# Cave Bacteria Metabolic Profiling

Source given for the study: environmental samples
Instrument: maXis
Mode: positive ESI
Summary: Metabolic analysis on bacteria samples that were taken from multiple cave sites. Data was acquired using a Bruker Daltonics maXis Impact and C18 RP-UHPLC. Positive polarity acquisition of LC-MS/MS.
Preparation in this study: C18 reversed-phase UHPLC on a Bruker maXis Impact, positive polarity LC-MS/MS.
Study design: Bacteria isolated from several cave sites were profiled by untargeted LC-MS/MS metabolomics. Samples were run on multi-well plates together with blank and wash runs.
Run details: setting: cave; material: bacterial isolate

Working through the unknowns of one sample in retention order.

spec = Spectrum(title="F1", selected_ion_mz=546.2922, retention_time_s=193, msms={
    110.070: 3,
    116.072: (15, "C5H10NO2+"),
    120.081: 2,
    127.087: 3,
    129.103: 3,
    136.076: (12, "C8H10NO+"),
    143.118: (10, "C7H15N2O+"),
    155.082: 4,
    156.078: 3,
    171.113: (6, "C8H15N2O2+"),
    183.149: 2,
    197.130: (4, "C10H17N2O2+"),
    213.122: 2,
    217.131: (5, "C8H17N4O3+"),
    229.156: (5, "C11H21N2O3+"),
    233.129: (100, "C13H17N2O2+"),
    234.132: 16,
    244.129: 2,
    244.162: 2,
    245.129: (4, "C14H17N2O2+"),
    257.104: 3,
    261.124: (54, "C14H17N2O3+"),
    262.126: 9,
    263.137: 3,
    266.121: 2,
    268.167: 5,
    279.135: 24,
    280.138: 2,
    325.185: 2,
    376.187: 18,
    377.189: 5
})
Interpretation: [M+H]+ of C27H39N5O7; a weak lead is CC(N)C(=O)NC(C(=O)N1CCCC1C(=O)NC(Cc1ccc(O)cc1)C(=O)N1CCCC1C(=O)O)C(C)C or something close to it. Class: Polypeptides. (p = 0.63).
Chance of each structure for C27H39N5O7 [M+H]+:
  CC(N)C(=O)NC(C(=O)N1CCCC1C(=O)NC(Cc1ccc(O)cc1)C(=O)N1CCCC1C(=O)O)C(C)C: 0.63
  not listed: 0.37

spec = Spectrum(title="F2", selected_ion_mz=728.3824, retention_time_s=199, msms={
    155.081: (23, "C7H11N2O2+"),
    186.124: (5, "C8H16N3O2+"),
    187.107: (6, "C8H15N2O3+"),
    212.102: (4, "C9H14N3O3+"),
    215.138: (5, "C10H19N2O3+"),
    217.133: (15, "C13H17N2O+"),
    230.113: 7,
    231.170: (6, "C11H23N2O3+"),
    243.134: 5,
    245.123: 23,
    246.130: 3,
    256.130: 10,
    284.124: 87,
    285.126: 14,
    286.176: 3,
    300.156: 5,
    314.170: 4,
    351.199: 3,
    358.212: 11,
    369.213: 20,
    370.216: 4,
    375.238: 5,
    397.207: 45,
    398.210: 8,
    415.219: 4,
    486.269: 16,
    487.270: 4,
    489.233: 3,
    496.273: 5,
    497.273: 4,
    498.218: 4,
    514.286: 100,
    515.289: 26,
    516.290: 6,
    611.302: 5,
    728.381: (5, "precursor")
})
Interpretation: Ion formula probably C32H54N7O12+. (p = 0.56)

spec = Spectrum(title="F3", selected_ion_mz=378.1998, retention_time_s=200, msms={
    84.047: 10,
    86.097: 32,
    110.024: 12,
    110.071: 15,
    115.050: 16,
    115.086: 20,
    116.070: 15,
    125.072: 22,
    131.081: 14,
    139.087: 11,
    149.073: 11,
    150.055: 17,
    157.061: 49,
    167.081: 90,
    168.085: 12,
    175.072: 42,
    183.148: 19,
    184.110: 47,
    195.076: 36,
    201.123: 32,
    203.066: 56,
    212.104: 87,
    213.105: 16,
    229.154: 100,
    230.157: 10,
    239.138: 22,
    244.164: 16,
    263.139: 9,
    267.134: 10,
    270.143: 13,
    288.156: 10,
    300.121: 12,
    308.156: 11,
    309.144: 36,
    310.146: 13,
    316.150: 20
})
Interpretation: Probably not a sample metabolite as such: magnesium adduct ion, MgC18H30N2O5+. (p = 0.60)

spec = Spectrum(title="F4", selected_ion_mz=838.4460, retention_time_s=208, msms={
    155.082: (11, "C7H11N2O2+"),
    183.150: (16, "C10H19N2O+"),
    211.144: (5, "C11H19N2O2+"),
    213.124: (7, "C10H17N2O3+"),
    217.133: (10, "C13H17N2O+"),
    230.114: 42,
    231.117: 6,
    240.171: 4,
    245.129: 16,
    252.134: 16,
    268.167: 3,
    284.125: 4,
    337.224: 59,
    338.227: 14,
    342.182: 5,
    365.219: 87,
    366.222: 16,
    399.202: 7,
    400.204: 3,
    440.251: 7,
    462.273: 5,
    484.293: 3,
    497.270: 4,
    512.284: 5,
    577.299: 9,
    578.303: 3,
    581.345: 9,
    594.325: 100,
    595.327: 34,
    596.332: 7,
    609.338: 28,
    610.344: 10,
    741.390: 7,
    742.393: 4,
    821.421: (4, "C41H57N8O10+ (loss of NH3)"),
    838.447: (98, "precursor")
})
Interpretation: [M+H]+ of C41H59N9O10; a weak lead is CCC(C)C(NC(=O)C1CCCN1C(=O)CNC(=O)C1CCCN1C(=O)C(Cc1ccccc1)NC(=O)C1CCCN1)C(=O)N1CCCC1C(=O)NC(CC(N)=O)C(=O)O or something close to it. (p = 0.52).
Chance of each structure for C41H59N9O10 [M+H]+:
  CCC(C)C(NC(=O)C1CCCN1C(=O)CNC(=O)C1CCCN1C(=O)C(Cc1ccccc1)NC(=O)C1CCCN1)C(=O)N1CCCC1C(=O)NC(CC(N)=O)C(=O)O: 0.52
  CC(C)CC(NC(=O)C1CCCN1C(=O)CNC(=O)C1CCCN1C(=O)C(Cc1ccccc1)NC(=O)C1CCCN1)C(=O)N1CCCC1C(=O)NC(CC(N)=O)C(=O)O (in silico): 0.05
  not listed: 0.43

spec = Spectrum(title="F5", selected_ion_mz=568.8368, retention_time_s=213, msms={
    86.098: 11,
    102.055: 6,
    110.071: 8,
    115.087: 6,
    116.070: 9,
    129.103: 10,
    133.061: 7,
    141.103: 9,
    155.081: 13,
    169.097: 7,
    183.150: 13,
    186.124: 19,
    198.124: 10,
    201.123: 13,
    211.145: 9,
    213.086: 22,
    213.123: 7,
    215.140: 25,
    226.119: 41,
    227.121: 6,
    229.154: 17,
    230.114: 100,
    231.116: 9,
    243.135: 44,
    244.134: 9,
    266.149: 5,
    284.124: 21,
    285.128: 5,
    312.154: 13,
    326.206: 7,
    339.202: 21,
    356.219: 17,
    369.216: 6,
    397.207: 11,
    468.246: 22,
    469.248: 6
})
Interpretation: Small ions: 116.070 C5H10NO2+, 115.087 C5H11N2O+, 102.055 C4H8NO2+, 86.098 C5H12N+.

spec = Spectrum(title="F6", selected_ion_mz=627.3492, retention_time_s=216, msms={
    116.070: (5, "C5H10NO2+"),
    120.082: (6, "C8H10N+"),
    127.087: (7, "C6H11N2O+"),
    155.082: (32, "C7H11N2O2+"),
    169.133: (5, "C9H17N2O+"),
    183.150: (12, "C10H19N2O+"),
    197.127: (7, "C10H17N2O2+"),
    201.123: (4, "C9H17N2O3+"),
    211.144: (6, "C11H19N2O2+"),
    213.123: 3,
    217.133: (27, "C13H17N2O+"),
    218.135: 5,
    229.155: (91, "C11H21N2O3+"),
    230.157: 9,
    240.171: (4, "C12H22N3O2+"),
    244.130: (4, "C10H18N3O4+"),
    245.128: (22, "C14H17N2O2+"),
    252.134: (5, "C12H18N3O3+"),
    270.145: (6, "C12H20N3O4+"),
    284.129: 3,
    286.176: (36, "C13H24N3O4+"),
    287.178: 6,
    302.151: 6,
    312.190: 5,
    326.206: 7,
    337.222: 14,
    338.225: 3,
    365.217: 7,
    383.229: 100,
    384.232: 19,
    399.200: 7,
    484.291: 7,
    512.284: (5, "C27H38N5O5+ (loss of C5H9NO2)"),
    530.295: (8, "C27H40N5O6+ (loss of C5H7NO)"),
    624.032: 8,
    627.349: (27, "precursor")
})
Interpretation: [M+H]+ of C32H46N6O7; a weak lead is Isoleucine, L-prolyl-phenylalanyl-prolylglycyl-prolyl-, CCC(C)C(NC(=O)C1CCCN1C(=O)CNC(=O)C1CCCN1C(=O)C(Cc1ccccc1)NC(=O)C1CCCN1)C(=O)O or something close to it. (p = 0.70).
Chance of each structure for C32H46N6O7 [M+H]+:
  Isoleucine, L-prolyl-phenylalanyl-prolylglycyl-prolyl-, CCC(C)C(NC(=O)C1CCCN1C(=O)CNC(=O)C1CCCN1C(=O)C(Cc1ccccc1)NC(=O)C1CCCN1)C(=O)O: 0.70
  CC(C)CC(NC(=O)C1CCCN1C(=O)CNC(=O)C1CCCN1C(=O)C(Cc1ccccc1)NC(=O)C1CCCN1)C(=O)O (in silico): 0.03
  not listed: 0.27

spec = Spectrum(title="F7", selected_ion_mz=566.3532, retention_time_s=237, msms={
    86.096: (28, "C5H12N+"),
    102.056: (20, "C4H8NO2+"),
    110.068: 32,
    116.070: (59, "C5H10NO2+"),
    120.081: (26, "C8H10N+"),
    128.107: (20, "C7H14NO+"),
    129.104: (47, "C6H13N2O+"),
    143.081: (26, "C6H11N2O2+"),
    144.067: (21, "C6H10NO3+"),
    167.079: 21,
    169.133: (100, "C9H17N2O+"),
    173.128: (42, "C8H17N2O2+"),
    183.148: 64,
    185.093: (24, "C8H13N2O3+"),
    197.128: (75, "C10H17N2O2+"),
    198.130: 23,
    201.124: (31, "C9H17N2O3+"),
    211.144: (49, "C11H19N2O2+"),
    213.125: (31, "C10H17N2O3+"),
    215.136: 43,
    217.132: 28,
    227.102: (27, "C10H15N2O4+"),
    227.173: (42, "C12H23N2O2+"),
    229.152: (21, "C11H21N2O3+"),
    244.130: (27, "C10H18N3O4+"),
    244.168: 25,
    245.118: (42, "C15H17O3+"),
    246.122: 21,
    251.148: 20,
    255.169: 37,
    256.167: 31,
    263.137: 34,
    312.190: 29,
    352.220: 26,
    360.187: (21, "C14H26N5O6+"),
    455.257: (21, "C26H35N2O5+ (loss of C2H13N3O2)")
})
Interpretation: Likely formula C28H47N5O7 ([M+H]+, ion C28H48N5O7+). This scan alone may not settle the call. (p = 0.80)

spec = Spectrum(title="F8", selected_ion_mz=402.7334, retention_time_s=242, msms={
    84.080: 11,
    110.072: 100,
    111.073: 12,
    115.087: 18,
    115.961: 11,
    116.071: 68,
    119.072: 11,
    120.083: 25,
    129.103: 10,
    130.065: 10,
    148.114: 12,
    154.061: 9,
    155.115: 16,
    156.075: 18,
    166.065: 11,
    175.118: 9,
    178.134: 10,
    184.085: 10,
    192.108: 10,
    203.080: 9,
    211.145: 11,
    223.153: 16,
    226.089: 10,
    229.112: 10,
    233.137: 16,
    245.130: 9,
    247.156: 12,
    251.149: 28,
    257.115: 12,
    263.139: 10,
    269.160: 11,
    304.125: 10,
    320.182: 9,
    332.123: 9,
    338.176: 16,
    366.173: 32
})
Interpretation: Small ions: 116.071 C5H10NO2+, 115.087 C5H11N2O+, 84.080 C5H10N+.

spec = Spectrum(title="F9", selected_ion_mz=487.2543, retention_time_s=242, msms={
    84.083: 6,
    86.096: (30, "C5H12N+"),
    110.070: (8, "C5H8N3+"),
    116.071: (100, "C5H10NO2+"),
    117.074: 5,
    120.081: (36, "C8H10N+"),
    129.064: (5, "C5H9N2O2+"),
    129.104: (7, "C6H13N2O+"),
    130.047: 7,
    130.068: 7,
    134.071: (5, "C7H8N3+"),
    136.078: 4,
    140.075: 5,
    147.078: (6, "C5H11N2O3+"),
    170.063: 7,
    183.149: (8, "C10H19N2O+"),
    184.079: 7,
    186.090: 5,
    195.115: 5,
    201.127: (6, "C14H17O+"),
    211.146: (11, "C11H19N2O2+"),
    213.125: 7,
    217.129: (6, "C8H17N4O3+"),
    227.103: (6, "C10H15N2O4+"),
    229.155: (29, "C11H21N2O3+"),
    231.112: (56, "C13H15N2O2+"),
    232.117: 12,
    233.140: 17,
    244.129: (19, "C10H18N3O4+"),
    245.131: 8,
    259.108: (4, "C14H15N2O3+"),
    261.135: 16,
    263.134: (5, "C9H19N4O5+"),
    294.086: 11,
    302.154: 4,
    348.168: 5
})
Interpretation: Likely formula C25H34N4O6 ([M+H]+, ion C25H35N4O6+). (p = 0.86)

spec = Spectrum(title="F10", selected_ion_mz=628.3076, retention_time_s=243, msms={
    86.097: (5, "C5H12N+"),
    101.070: (5, "C4H9N2O+"),
    116.071: (22, "C5H10NO2+"),
    120.081: (6, "C8H10N+"),
    146.036: (17, "C7H4N3O+"),
    164.045: (10, "C7H6N3O2+"),
    183.150: (100, "C10H19N2O+"),
    184.152: 14,
    186.123: (5, "C8H16N3O2+"),
    208.034: 5,
    211.108: (6, "C10H15N2O3+"),
    211.144: (81, "C11H19N2O2+"),
    212.149: 9,
    213.084: (6, "C4H13N4O6+"),
    213.126: 6,
    217.132: 8,
    229.155: (25, "C11H21N2O3+"),
    231.124: 94,
    232.126: 12,
    244.130: 7,
    259.118: 89,
    260.122: 9,
    275.112: 34,
    276.117: 8,
    277.167: 6,
    303.108: 12,
    326.206: 24,
    327.206: 7,
    344.180: 5,
    356.170: 18,
    357.173: 6,
    360.190: 6,
    400.160: 12,
    528.189: (6, "C23H26N7O8+ (loss of C7H16)"),
    625.249: 13,
    626.249: 15
})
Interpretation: Likely formula C30H41N7O8 ([M+H]+, ion C30H42N7O8+). (p = 0.82)

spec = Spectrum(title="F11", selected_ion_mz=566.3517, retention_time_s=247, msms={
    86.096: (19, "C5H12N+"),
    101.073: (15, "C4H9N2O+"),
    116.070: (41, "C5H10NO2+"),
    118.085: (16, "C5H12NO2+"),
    120.081: (48, "C8H10N+"),
    167.120: (16, "C9H15N2O+"),
    169.133: (100, "C9H17N2O+"),
    171.149: (37, "C9H19N2O+"),
    195.113: (17, "C10H15N2O2+"),
    197.128: (96, "C10H17N2O2+"),
    199.108: (45, "C9H15N2O3+"),
    199.143: 19,
    211.143: (25, "C11H19N2O2+"),
    213.123: (95, "C10H17N2O3+"),
    215.140: (19, "C10H19N2O3+"),
    217.134: (34, "C13H17N2O+"),
    227.101: 47,
    228.106: 20,
    229.131: 44,
    231.148: (19, "C14H19N2O+"),
    245.127: 43,
    246.129: 19,
    255.169: 31,
    312.191: 26,
    326.169: 17,
    328.201: 15,
    342.181: (23, "C14H24N5O5+"),
    343.183: (16, "C16H27N2O6+"),
    344.181: (33, "C15H26N3O6+"),
    352.219: 24,
    427.270: (14, "C23H39O7+ (loss of C5H9N5)"),
    428.272: (14, "C21H38N3O6+ (loss of C7H10N2O)"),
    455.264: (30, "C25H35N4O4+ (loss of C3H13NO3)"),
    456.270: 23,
    472.290: (22, "C25H38N5O4+ (loss of C3H10O3)"),
    473.295: (15, "C22H41N4O7+ (loss of C6H7N)")
})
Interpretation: Ion formula probably C28H48N5O7+. This scan alone may not settle the call. (p = 0.72)

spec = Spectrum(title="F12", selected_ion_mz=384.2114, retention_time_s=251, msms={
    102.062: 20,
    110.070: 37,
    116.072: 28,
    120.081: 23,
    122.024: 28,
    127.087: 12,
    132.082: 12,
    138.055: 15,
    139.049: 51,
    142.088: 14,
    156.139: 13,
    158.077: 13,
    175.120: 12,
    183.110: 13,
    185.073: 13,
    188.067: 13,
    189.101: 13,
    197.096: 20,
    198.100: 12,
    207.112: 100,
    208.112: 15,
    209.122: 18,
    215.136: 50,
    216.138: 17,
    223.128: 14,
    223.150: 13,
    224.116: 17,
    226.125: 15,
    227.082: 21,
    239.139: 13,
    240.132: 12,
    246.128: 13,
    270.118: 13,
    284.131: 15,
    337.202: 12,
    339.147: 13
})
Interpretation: Small ions: 142.088 C7H12NO2+, 116.072 C5H10NO2+.

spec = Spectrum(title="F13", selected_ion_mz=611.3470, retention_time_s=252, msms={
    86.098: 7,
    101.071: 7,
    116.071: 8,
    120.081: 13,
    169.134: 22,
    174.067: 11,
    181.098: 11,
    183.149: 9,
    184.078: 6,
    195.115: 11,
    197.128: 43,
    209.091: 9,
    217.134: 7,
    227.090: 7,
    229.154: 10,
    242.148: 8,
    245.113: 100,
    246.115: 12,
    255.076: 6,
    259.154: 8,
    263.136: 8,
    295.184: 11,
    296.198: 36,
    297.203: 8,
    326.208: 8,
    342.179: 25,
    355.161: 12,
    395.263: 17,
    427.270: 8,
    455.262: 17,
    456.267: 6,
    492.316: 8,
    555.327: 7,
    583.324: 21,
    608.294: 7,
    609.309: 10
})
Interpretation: Small ions: 116.071 C5H10NO2+, 101.071 C4H9N2O+, 86.098 C5H12N+.

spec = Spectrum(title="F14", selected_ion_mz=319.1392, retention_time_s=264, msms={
    99.012: 14,
    108.057: 36,
    116.071: (24, "C5H10NO2+"),
    118.040: (19, "C6H4N3+"),
    120.082: (13, "C8H10N+ (loss of C7H9N3O4)"),
    121.086: (14, "C5H13O3+ (loss of C10H6N4O)"),
    136.047: 17,
    145.055: 13,
    146.035: (61, "C7H4N3O+ (loss of C8H15NO3)"),
    147.039: 12,
    148.053: 42,
    151.090: 19,
    156.043: 13,
    158.060: (16, "C10H8NO+ (loss of C5H11N3O3)"),
    159.096: 19,
    160.111: (21, "C11H14N+ (loss of C4H5N3O4)"),
    163.062: (48, "C7H7N4O+ (loss of C8H12O3)"),
    165.057: 14,
    167.159: 13,
    180.077: (13, "C8H10N3O2+ (loss of C7H9NO2)"),
    182.097: (16, "C13H12N+ (loss of C2H7N3O4)"),
    186.104: 12,
    187.142: 14,
    192.077: (13, "C9H10N3O2+ (loss of C6H9NO2)"),
    198.090: 14,
    205.092: (14, "C6H13N4O4+ (loss of C9H6)"),
    205.135: (20, "C12H17N2O+ (loss of C3H2N2O3)"),
    210.091: (17, "C14H12NO+ (loss of CH7N3O3)"),
    218.154: 13,
    231.124: (70, "C12H15N4O+ (loss of C3H4O3)"),
    232.133: (14, "C14H18NO2+ (loss of CHN3O2)"),
    233.134: 26,
    244.087: 13,
    277.129: (100, "C13H17N4O3+ (loss of C2H2O)"),
    278.171: 14,
    319.140: (35, "precursor")
})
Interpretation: Likely formula C15H18N4O4 ([M+H]+, ion C15H19N4O4+). This scan alone may not settle the call. (p = 0.80)

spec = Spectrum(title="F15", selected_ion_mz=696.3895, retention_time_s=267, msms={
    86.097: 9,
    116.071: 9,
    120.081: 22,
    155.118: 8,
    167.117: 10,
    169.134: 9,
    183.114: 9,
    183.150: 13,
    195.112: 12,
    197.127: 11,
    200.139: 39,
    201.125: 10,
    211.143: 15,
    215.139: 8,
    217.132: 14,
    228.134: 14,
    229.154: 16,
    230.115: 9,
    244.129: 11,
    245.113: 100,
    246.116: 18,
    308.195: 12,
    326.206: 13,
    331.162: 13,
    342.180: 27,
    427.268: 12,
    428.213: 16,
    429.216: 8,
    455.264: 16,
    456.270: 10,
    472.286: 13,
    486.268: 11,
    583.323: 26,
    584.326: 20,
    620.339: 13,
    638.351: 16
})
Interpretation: Small ions: 116.071 C5H10NO2+, 86.097 C5H12N+.

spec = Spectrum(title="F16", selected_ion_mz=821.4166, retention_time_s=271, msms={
    116.071: (6, "C5H10NO2+"),
    155.082: (13, "C7H11N2O2+"),
    167.082: (8, "C8H11N2O2+"),
    172.109: (6, "C7H14N3O2+"),
    183.150: (19, "C10H19N2O+"),
    185.092: (13, "C8H13N2O3+"),
    195.076: 6,
    211.146: 11,
    213.087: 13,
    217.133: (10, "C13H17N2O+"),
    229.153: 8,
    244.126: (5, "C5H18N5O6+"),
    252.134: (13, "C12H18N3O3+"),
    264.132: 6,
    310.137: 10,
    326.202: 7,
    327.162: 8,
    337.223: 32,
    338.224: 12,
    355.138: 6,
    365.217: 22,
    366.217: 6,
    429.213: 26,
    430.217: 6,
    431.218: 5,
    457.208: 32,
    458.215: 7,
    577.298: 22,
    578.300: 6,
    611.286: 6,
    708.331: 5,
    775.408: 7,
    793.423: (50, "C40H57N8O9+ (loss of CO)"),
    794.422: 22,
    803.407: (5, "C41H55N8O9+ (loss of H2O)"),
    821.417: (100, "precursor")
})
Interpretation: Likely formula C41H56N8O10 ([M+H]+, ion C41H57N8O10+). (p = 0.80)
